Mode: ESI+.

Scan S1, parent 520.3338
[87.043,15] C4H7O2+, [89.059,65] C4H9O2+ from *CCOCCO, [131.070,10] C6H11O3+, [133.085,100] C6H13O3+ from *CCOCCOCCO
[134.088,7], [175.099,9], [177.113,62], [221.137,27] C10H21O5+ from *CCOCCOCCOCCOCCO
[265.164,6] C12H25O6+ from *CCOCCOCCOCCOCCOCCO, [283.176,9], [459.281,9], [503.306,74] C22H47O12+ loss of NH3
[504.309,18], [520.334,25] C22H50NO12+ (precursor)
Result: Likely undecaethylene glycol, OCCOCCOCCOCCOCCOCCOCCOCCOCCOCCOCCO (C22H46O12, [M+NH4]+). Likely class: Organooxygen compounds. RT 1.8 min.
Chance of each structure for C22H46O12 [M+NH4]+: undecaethylene glycol, OCCOCCOCCOCCOCCOCCOCCOCCOCCOCCOCCO: 0.84 | not listed: 0.16

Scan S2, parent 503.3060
[87.044,9] C4H7O2+, [89.059,100] C4H9O2+ from *CCOCCO, [107.068,8], [129.064,5]
[133.085,94] C6H13O3+ from *CCOCCOCCO, [157.091,4], [159.102,5] C8H15O3+, [175.094,13]
[177.110,54], [178.114,7], [221.138,7] C10H21O5+ from *CCOCCOCCOCCOCCO, [283.176,9]
[333.685,7], [503.308,18] C22H47O12+ (precursor)
Result: Likely undecaethylene glycol, OCCOCCOCCOCCOCCOCCOCCOCCOCCOCCOCCO (C22H46O12, [M+H]+). Likely class: Organooxygen compounds. This scan alone may not settle the call. RT 1.6 min.
Chance of each structure for C22H46O12 [M+H]+: undecaethylene glycol, OCCOCCOCCOCCOCCOCCOCCOCCOCCOCCOCCO: 0.78 | not listed: 0.22

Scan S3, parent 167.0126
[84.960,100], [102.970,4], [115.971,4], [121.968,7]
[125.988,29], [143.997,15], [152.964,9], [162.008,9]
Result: Reads as inorganic or metal-containing ion. RT 1.4 min.

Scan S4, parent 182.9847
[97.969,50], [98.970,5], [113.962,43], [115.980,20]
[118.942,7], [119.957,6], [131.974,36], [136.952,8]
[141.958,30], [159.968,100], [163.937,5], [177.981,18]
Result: Reads as inorganic or metal-containing ion. RT 1.5 min.

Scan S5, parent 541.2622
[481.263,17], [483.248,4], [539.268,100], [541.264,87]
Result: Best ion formula, uncertain: C22H46KO12+. Another ion of the same compound would help confirm this. RT 2.0 min.

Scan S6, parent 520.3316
[87.044,7] C4H7O2+, [89.059,79] C4H9O2+ from *CCOCCO, [133.086,100] C6H13O3+ from *CCOCCOCCO, [134.089,8]
[175.097,9], [177.111,59] C8H17O4+ from *CCOCCOCCOCCO, [221.139,18] C10H21O5+ from *CCOCCOCCOCCOCCO, [265.168,9]
[327.195,8], [397.244,6], [459.279,8] C20H43O11+ from *OCCOCCOCCOCCOCCOCCOCCOCCOCCOCCO, [503.307,91]
[504.310,35], [520.331,19] C22H50NO12+ (precursor)
Result: Likely undecaethylene glycol, OCCOCCOCCOCCOCCOCCOCCOCCOCCOCCOCCO (C22H46O12, [M+NH4]+). This scan alone may not settle the call. RT 1.8 min.
Chance of each structure for C22H46O12 [M+NH4]+: undecaethylene glycol, OCCOCCOCCOCCOCCOCCOCCOCCOCCOCCOCCO: 0.78 | not listed: 0.22

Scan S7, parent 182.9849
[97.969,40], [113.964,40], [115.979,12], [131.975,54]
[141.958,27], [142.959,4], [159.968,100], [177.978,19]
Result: Reads as inorganic or metal-containing ion. RT 1.4 min.

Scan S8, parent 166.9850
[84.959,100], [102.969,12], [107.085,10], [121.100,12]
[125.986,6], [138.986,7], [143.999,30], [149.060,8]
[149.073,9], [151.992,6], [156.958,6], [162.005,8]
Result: Reads as inorganic or metal-containing ion. RT 2.0 min.

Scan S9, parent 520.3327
[89.060,38] C4H9O2+ from *CCOCCO, [133.086,100] C6H13O3+ from *CCOCCOCCO, [135.089,14], [175.099,19] C11H13NO+•
[177.112,95] C8H17O4+ from *CCOCCOCCOCCO, [221.137,15] C10H21O5+ from *CCOCCOCCOCCOCCO, [246.940,15], [265.160,18]
[284.050,13], [387.173,15], [503.305,90] C22H47O12+ loss of NH3, [504.305,24]
[517.226,22], [520.329,24] C22H50NO12+ (precursor)
Result: Likely undecaethylene glycol, OCCOCCOCCOCCOCCOCCOCCOCCOCCOCCOCCO (C22H46O12, [M+NH4]+). Likely class: Organooxygen compounds. RT 1.4 min.
Chance of each structure for C22H46O12 [M+NH4]+: undecaethylene glycol, OCCOCCOCCOCCOCCOCCOCCOCCOCCOCCOCCO: 0.85 | not listed: 0.15

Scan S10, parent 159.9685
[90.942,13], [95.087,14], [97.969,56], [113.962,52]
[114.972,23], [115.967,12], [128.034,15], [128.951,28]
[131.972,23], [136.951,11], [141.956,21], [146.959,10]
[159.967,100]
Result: Reads as inorganic or metal-containing ion. RT 1.8 min.

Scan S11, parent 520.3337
[87.042,11], [89.060,58] C4H9O2+ from *CCOCCO, [107.067,7], [129.055,7]
[131.069,7] C6H11O3+, [133.085,100] C6H13O3+ from *CCOCCOCCO, [177.112,31] C8H17O4+ from *CCOCCOCCOCCO, [221.136,17]
[327.200,9] C14H31O8+ from *OCCOCCOCCOCCOCCOCCOCCO, [371.201,7], [410.794,7], [415.249,8]
[473.255,10], [503.308,45]
Result: Likely undecaethylene glycol, OCCOCCOCCOCCOCCOCCOCCOCCOCCOCCOCCO (C22H46O12, [M+NH4]+). This scan alone may not settle the call. RT 1.4 min.
Chance of each structure for C22H46O12 [M+NH4]+: undecaethylene glycol, OCCOCCOCCOCCOCCOCCOCCOCCOCCOCCOCCO: 0.79 | not listed: 0.21

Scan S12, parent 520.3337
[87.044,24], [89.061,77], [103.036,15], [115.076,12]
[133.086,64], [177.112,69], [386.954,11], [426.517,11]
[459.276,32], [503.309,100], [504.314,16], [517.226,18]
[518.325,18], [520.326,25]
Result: Best ion formula, uncertain: C22H50NO12+. RT 1.3 min.

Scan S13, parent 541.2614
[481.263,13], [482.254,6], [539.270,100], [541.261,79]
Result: Composition C22H46KO12+; not identified further. Another ion of the same compound would help confirm this. RT 1.9 min.

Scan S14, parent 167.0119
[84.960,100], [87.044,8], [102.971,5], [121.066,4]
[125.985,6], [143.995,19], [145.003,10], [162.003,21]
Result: Reads as inorganic or metal-containing ion. RT 1.4 min.

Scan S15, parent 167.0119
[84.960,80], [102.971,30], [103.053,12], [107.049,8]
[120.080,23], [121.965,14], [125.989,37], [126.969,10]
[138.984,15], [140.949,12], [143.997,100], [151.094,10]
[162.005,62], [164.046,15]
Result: Likely calcium adduct ion: CaC5H7N2O2+. RT 1.4 min.

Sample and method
Species: Homo sapiens
Instrument: maXis
Treatment: diet with fewer than 10 types of plants
Method: maXis QTOF LC-MS
Data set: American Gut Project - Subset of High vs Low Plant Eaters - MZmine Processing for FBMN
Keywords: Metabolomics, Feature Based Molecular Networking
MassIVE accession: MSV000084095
